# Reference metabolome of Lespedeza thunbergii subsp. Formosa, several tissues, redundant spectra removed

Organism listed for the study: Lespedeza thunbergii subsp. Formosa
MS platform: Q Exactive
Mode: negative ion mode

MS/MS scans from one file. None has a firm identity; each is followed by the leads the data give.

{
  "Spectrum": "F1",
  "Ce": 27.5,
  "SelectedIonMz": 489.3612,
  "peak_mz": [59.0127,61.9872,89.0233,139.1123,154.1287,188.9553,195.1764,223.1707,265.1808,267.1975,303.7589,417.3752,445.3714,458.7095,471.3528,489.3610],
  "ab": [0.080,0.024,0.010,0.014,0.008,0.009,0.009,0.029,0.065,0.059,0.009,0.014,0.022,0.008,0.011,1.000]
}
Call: Mass differences fit H2O to 471.3528, CO2 to 445.3714. No formula scored well. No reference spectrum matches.

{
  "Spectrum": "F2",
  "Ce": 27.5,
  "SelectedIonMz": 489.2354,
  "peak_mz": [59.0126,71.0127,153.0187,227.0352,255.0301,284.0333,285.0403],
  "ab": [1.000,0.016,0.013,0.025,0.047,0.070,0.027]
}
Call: Formula candidates: C24H33N4O7- 0.23. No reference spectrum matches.

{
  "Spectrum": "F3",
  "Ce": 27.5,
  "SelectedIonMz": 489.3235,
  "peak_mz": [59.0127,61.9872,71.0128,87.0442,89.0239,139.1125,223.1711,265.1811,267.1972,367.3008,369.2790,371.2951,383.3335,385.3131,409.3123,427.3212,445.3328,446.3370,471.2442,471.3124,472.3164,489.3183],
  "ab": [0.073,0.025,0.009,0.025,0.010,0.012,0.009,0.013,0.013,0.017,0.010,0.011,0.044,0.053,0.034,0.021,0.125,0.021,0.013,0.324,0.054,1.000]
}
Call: Formula candidates: C29H45O6- 0.75; C30H41N4O2- 0.25. Top candidate: [M-H]- of C29H46O6. Under C29H45O6-: peaks explained: 471.3124 C29H43O5-, 445.3328 C28H45O4-, 427.3212 C28H43O3-, 409.3123 C28H41O2-, 385.3131 C26H41O2-, 383.3335 C27H43O-, 367.3008 C26H39O-, 267.1972 C16H27O3-, 265.1811 C16H25O3-. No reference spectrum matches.

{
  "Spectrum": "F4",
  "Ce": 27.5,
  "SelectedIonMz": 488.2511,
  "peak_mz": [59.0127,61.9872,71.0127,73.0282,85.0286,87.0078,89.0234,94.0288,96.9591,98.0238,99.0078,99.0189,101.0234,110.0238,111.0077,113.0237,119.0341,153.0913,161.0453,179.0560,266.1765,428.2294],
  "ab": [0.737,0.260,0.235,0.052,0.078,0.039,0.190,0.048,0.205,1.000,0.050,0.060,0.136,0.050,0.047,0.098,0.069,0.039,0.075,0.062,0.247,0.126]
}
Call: No formula scored well. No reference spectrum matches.

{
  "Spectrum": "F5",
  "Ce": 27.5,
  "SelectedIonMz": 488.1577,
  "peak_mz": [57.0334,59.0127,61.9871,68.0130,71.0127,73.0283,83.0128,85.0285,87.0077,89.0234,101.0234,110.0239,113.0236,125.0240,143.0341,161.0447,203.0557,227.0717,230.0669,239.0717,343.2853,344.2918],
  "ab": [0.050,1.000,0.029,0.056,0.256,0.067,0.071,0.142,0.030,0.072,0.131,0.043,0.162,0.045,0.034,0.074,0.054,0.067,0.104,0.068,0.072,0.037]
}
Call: No formula scored well. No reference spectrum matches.

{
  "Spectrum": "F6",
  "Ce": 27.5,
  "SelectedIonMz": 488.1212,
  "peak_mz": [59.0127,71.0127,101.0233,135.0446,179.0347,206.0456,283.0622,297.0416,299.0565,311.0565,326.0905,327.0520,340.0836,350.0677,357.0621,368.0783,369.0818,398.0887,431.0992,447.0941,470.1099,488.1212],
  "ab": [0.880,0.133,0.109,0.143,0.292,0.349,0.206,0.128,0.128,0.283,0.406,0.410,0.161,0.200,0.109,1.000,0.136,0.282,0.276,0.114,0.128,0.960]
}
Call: No formula scored well. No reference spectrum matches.

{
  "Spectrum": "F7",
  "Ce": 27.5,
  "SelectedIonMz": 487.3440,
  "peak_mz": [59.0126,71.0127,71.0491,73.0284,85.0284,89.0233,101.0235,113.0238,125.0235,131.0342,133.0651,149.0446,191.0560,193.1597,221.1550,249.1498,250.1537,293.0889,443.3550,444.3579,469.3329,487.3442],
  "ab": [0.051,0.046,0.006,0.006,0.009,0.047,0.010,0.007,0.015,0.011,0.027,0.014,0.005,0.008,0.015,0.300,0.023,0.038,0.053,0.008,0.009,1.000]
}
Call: Ion C30H47O5-, likely [M-H]- of C30H48O5; structure open.
Peaks: m/z 487.3442 C30H47O5- (precursor); m/z 443.3550 C29H47O3- (CO2 lost); m/z 249.1498 C15H21O3-; m/z 221.1550 C14H21O2-; m/z 133.0651 C9H9O-
Chance of each structure for C30H48O5 [M-H]-: euscaphic acid, CC1CCC2(C(=O)O)CCC3(C)C(=CCC4C5(C)CC(O)C(O)C(C)(C)C5CCC43C)C2C1(C)O: 15%; Orthosphenic acid, CC1C23CCC4C(C)(CCC5(C)C6CC(C)(C(=O)O)CCC6(C)CCC45C)C2CC(O)C1(O)OC3: 6%; CC1(C)CCC2(C(=O)O)CCC3(C)C4(C)CCC5C(C)(C)C(O)CCC5(C)C4C(=O)CC3(O)C2C1: 6%; CC1(C)CCC2(C(=O)O)CCC3(C)C(=CCC4C(C)(CCC(=O)O)C(C(C)(C)O)CCC43C)C2C1: 4%; none of these: 69%

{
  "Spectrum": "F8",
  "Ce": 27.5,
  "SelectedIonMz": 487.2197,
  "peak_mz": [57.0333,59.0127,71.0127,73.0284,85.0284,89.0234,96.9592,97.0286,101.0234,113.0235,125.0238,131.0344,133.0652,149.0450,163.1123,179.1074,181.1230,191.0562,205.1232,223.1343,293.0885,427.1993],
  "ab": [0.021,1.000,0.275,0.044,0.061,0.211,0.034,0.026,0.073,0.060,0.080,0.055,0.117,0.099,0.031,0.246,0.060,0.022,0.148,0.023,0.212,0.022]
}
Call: Formula candidates: C24H31N4O7- 0.15. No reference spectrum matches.

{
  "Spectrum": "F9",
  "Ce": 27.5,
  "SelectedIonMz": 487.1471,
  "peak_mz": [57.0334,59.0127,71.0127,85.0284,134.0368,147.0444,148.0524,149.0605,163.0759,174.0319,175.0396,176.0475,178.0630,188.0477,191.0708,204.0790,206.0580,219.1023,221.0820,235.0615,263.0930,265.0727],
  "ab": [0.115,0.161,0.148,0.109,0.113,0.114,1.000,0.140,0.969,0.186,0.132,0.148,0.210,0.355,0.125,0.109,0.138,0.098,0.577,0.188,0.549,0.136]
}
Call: Tentative composition C21H27O13-.
Peaks: m/z 265.0727 C13H13O6-; m/z 263.0930 C14H15O5-; m/z 235.0615 C12H11O5-; m/z 221.0820 C12H13O4-; m/z 219.1023 C13H15O3-; m/z 206.0580 C11H10O4-•; m/z 204.0790 C12H12O3-•; m/z 191.0708 C11H11O3-; m/z 188.0477 C11H8O3-•; m/z 178.0630 C10H10O3-•; m/z 176.0475 C10H8O3-•; m/z 175.0396 C10H7O3-; m/z 174.0319 C10H6O3-•; m/z 163.0759 C10H11O2-; m/z 149.0605 C9H9O2-; m/z 148.0524 C9H8O2-•; m/z 147.0444 C9H7O2-; m/z 134.0368 C8H6O2-•

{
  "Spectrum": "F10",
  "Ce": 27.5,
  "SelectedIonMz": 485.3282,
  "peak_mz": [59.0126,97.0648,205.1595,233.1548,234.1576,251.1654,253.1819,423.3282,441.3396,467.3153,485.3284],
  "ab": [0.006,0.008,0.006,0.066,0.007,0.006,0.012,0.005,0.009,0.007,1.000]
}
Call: Ion C30H45O5-, likely [M-H]- of C30H46O5; structure open.
Peaks: m/z 485.3284 C30H45O5- (precursor); m/z 441.3396 C29H45O3- (CO2 lost); m/z 423.3282 C29H43O2- (CH2O3 lost); m/z 253.1819 C15H25O3-; m/z 251.1654 C15H23O3-; m/z 233.1548 C15H21O2-; m/z 205.1595 C14H21O-

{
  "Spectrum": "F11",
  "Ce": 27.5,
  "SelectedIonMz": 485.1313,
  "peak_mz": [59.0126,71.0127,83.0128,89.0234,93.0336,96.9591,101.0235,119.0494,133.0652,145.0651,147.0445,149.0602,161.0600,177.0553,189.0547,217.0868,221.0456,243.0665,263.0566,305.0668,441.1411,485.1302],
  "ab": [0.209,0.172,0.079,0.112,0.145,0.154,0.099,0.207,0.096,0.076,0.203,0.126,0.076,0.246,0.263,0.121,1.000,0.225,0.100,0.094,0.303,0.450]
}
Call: Mass differences fit CO2 to 441.1411. Formula candidates: C22H21N4O9- 0.13. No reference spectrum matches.

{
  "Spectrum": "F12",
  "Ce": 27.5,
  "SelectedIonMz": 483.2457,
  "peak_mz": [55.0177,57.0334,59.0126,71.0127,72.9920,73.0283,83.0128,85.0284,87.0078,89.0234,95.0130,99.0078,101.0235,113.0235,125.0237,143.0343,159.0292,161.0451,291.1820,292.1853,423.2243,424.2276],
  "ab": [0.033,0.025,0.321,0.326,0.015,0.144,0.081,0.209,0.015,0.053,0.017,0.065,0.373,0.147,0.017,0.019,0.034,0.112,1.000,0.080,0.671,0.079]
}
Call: Mass differences fit C2H4O2 to 423.2243. Formula candidates: C22H35N4O8- 0.15. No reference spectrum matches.

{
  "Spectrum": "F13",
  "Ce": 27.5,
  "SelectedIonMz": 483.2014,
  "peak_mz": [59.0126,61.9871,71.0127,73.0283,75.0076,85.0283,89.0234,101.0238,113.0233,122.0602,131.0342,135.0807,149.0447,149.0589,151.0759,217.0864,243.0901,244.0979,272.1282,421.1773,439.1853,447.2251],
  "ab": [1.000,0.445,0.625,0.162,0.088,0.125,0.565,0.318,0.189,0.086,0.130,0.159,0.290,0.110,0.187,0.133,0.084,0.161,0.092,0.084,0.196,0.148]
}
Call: Mass differences fit HCl to 447.2251. No formula scored well. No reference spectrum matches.

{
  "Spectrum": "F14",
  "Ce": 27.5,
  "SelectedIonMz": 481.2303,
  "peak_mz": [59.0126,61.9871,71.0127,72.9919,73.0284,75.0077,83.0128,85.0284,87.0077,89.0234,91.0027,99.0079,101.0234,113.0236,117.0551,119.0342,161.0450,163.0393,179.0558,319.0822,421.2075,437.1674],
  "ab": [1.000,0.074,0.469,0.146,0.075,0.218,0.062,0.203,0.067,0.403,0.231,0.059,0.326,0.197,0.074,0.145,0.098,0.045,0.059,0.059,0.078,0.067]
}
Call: Formula candidates: C22H33N4O8- 0.16. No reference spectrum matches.

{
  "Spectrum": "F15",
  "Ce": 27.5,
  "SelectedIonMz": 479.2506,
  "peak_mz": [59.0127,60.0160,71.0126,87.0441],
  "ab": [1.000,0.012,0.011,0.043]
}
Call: Tentative composition C22H39O11-.

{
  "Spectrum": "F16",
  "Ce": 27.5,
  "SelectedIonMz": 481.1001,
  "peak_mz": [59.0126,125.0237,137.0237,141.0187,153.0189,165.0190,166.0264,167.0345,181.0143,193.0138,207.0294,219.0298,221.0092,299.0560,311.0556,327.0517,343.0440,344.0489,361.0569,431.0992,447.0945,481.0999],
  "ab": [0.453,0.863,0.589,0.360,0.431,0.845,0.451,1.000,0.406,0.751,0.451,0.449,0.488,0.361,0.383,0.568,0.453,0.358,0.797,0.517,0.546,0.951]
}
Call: Ion C21H21O13-, likely [M-H]- of C21H22O13; structure open.
Peaks: m/z 481.0999 C21H21O13- (precursor); m/z 361.0569 C17H13O9-; m/z 327.0517 C17H11O7-; m/z 311.0556 C17H11O6-; m/z 299.0560 C16H11O6-; m/z 219.0298 C11H7O5-; m/z 207.0294 C10H7O5-; m/z 193.0138 C9H5O5-; m/z 181.0143 C8H5O5-; m/z 167.0345 C8H7O4-; m/z 166.0264 C8H6O4-•; m/z 165.0190 C8H5O4-; m/z 153.0189 C7H5O4-; m/z 141.0187 C6H5O4-; m/z 137.0237 C7H5O3-; m/z 125.0237 C6H5O3-

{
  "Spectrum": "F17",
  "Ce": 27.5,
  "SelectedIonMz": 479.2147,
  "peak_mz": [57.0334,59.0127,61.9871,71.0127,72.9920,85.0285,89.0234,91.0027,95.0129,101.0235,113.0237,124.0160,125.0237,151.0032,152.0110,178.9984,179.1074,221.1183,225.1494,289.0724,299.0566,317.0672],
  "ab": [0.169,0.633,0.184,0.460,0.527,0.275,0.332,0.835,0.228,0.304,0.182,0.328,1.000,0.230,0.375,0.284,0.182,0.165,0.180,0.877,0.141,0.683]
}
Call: Tentative composition C21H35O12-.

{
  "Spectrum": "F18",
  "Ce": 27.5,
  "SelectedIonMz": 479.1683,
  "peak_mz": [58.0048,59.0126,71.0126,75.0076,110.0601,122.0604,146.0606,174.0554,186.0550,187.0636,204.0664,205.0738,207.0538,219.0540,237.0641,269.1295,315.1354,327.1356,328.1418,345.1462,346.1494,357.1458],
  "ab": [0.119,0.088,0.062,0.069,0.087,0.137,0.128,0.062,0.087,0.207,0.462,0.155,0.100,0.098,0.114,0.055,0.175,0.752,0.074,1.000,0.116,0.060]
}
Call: No formula scored well. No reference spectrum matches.

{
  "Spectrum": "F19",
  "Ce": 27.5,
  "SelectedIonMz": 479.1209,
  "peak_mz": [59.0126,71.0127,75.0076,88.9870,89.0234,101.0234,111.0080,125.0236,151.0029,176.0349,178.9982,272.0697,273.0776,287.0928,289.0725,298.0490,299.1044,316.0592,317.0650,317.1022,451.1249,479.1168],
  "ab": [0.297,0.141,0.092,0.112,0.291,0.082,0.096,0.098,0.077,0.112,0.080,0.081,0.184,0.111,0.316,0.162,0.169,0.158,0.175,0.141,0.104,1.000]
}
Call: Formula candidates: C23H19N4O8- 0.14. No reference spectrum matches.

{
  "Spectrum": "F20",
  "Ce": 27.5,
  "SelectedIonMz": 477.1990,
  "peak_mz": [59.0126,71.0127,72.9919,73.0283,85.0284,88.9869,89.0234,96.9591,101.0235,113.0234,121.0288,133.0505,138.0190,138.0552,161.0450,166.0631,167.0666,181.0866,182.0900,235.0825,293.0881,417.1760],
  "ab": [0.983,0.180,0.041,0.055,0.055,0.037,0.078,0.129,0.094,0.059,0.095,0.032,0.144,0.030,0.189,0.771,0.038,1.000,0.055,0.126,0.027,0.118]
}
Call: Formula candidates: C22H29N4O8- 0.17. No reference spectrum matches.

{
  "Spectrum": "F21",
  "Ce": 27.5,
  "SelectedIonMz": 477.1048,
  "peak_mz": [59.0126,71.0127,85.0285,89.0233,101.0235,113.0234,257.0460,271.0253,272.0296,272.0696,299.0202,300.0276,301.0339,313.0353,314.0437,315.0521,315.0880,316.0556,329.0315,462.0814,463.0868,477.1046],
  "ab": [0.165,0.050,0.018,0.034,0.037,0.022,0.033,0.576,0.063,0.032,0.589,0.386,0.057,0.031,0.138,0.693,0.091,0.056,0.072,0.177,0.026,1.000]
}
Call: Likely Isorhamnetin-3-O-glucoside, COc1cc(-c2oc3cc(O)cc(O)c3c(=O)c2OC2OC(CO)C(O)C(O)C2O)ccc1O or a close isomer (C22H22O12, [M-H]-). Likely class: Flavonoids.
Peaks: m/z 477.1046 C22H21O12- (precursor); m/z 462.0814 C21H18O12-•; m/z 329.0315 C16H9O8-; m/z 315.0880 C17H15O6-; m/z 315.0521 C16H11O7-; m/z 314.0437 C16H10O7-•; m/z 313.0353 C16H9O7-; m/z 300.0276 C15H8O7-•; m/z 257.0460 C14H9O5-
Chance of each structure for C22H22O12 [M-H]-: Tamarixin, COc1ccc(-c2oc3cc(O)cc(O)c3c(=O)c2OC2OC(CO)C(O)C(O)C2O)cc1O: 21%; Isorhamnetin-3-O-glucoside, COc1cc(-c2oc3cc(O)cc(O)c3c(=O)c2OC2OC(CO)C(O)C(O)C2O)ccc1O: 9%; none of these: 70%

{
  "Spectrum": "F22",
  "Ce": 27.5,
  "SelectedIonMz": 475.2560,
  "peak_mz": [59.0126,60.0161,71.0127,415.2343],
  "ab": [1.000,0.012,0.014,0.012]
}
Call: Tentative composition C23H39O10-.
